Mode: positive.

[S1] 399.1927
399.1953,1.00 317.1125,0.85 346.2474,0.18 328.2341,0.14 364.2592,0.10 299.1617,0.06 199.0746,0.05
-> Formula candidates: C22H27N2O5+ (score 0.12, explains 33%). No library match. Retention 26 s.

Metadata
Organism or sample type: Mus musculus
Material: macrophages
Genotype: wild type
Method: QTOF positive mode
Treatment: palmitate + oleate
Title: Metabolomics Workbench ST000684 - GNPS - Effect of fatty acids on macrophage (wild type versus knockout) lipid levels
Tags: Metabolomics Workbench, ST000684, MS analysis
Repository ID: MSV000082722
